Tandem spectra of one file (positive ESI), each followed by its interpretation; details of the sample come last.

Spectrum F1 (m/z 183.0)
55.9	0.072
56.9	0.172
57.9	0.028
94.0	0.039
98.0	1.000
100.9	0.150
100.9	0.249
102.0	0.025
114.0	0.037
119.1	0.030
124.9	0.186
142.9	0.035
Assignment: Likely inorganic or metal-containing ion. Retention 5 s.

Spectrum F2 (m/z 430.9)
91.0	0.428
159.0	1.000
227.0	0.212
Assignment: Likely salt cluster ion: C3H6O11S2F3Na4+. Retention 23 s.

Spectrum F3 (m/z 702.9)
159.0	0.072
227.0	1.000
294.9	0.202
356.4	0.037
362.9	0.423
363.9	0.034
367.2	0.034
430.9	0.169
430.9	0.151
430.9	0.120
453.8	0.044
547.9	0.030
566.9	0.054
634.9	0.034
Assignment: Likely salt cluster ion: C7H9N2O21Na9K+. Retention 24 s.

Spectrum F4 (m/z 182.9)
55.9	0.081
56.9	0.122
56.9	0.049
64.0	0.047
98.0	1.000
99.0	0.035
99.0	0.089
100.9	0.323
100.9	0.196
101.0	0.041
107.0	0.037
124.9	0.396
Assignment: Likely inorganic or metal-containing ion. Retention 44 s.

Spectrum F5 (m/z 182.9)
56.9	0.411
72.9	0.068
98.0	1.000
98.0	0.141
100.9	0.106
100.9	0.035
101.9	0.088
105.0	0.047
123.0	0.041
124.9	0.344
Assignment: Likely inorganic or metal-containing ion. Retention 44 s.

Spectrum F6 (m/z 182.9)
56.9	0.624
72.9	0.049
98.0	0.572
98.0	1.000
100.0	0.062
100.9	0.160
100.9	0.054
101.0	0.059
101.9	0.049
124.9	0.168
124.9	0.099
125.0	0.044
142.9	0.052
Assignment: Likely inorganic or metal-containing ion. Retention 77 s.

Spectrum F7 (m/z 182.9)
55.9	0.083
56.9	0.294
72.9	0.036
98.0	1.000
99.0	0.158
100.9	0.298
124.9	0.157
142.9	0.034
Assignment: Likely inorganic or metal-containing ion. Retention 94 s.

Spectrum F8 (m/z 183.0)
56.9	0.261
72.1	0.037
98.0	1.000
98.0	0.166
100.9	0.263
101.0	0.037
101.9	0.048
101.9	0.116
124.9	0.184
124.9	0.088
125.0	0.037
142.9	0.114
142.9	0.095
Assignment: Likely inorganic or metal-containing ion. Retention 110 s.

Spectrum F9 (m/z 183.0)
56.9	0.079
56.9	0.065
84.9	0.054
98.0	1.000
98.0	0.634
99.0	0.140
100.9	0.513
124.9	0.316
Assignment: Likely inorganic or metal-containing ion. Retention 127 s.

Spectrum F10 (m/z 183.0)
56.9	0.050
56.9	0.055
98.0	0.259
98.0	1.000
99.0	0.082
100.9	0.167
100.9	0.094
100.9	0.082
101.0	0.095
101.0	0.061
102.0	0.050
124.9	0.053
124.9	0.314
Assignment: Likely inorganic or metal-containing ion. Retention 160 s.

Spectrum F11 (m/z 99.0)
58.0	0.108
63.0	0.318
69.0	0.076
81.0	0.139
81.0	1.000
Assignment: Likely inorganic or metal-containing ion. Retention 540 s.

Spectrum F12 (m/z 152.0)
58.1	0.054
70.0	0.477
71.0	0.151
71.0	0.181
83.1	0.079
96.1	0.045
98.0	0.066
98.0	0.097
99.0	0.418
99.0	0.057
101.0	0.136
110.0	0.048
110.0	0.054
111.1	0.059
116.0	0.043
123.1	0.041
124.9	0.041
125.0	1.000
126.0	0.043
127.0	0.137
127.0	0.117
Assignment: Likely inorganic or metal-containing ion. Retention 594 s.

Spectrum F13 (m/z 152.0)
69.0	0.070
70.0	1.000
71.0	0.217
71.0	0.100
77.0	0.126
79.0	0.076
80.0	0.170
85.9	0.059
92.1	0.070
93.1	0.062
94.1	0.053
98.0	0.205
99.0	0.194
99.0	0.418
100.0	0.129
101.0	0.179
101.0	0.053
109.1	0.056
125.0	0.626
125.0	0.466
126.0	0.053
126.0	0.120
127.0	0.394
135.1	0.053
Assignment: Likely inorganic or metal-containing ion. A better scan would help confirm this. Retention 612 s.

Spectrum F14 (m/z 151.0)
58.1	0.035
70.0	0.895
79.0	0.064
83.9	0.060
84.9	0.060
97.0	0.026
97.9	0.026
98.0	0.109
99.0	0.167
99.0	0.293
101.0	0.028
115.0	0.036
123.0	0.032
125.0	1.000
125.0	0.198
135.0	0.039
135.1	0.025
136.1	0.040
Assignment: Likely inorganic or metal-containing ion. A better scan would help confirm this. Retention 628 s.

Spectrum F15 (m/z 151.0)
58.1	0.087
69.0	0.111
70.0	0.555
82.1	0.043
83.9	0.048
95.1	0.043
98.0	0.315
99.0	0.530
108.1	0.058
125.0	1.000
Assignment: Likely inorganic or metal-containing ion. Retention 629 s.

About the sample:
Run type: blank
Dataset: CoverCrop RootExudates LCMS/MS DDA
MassIVE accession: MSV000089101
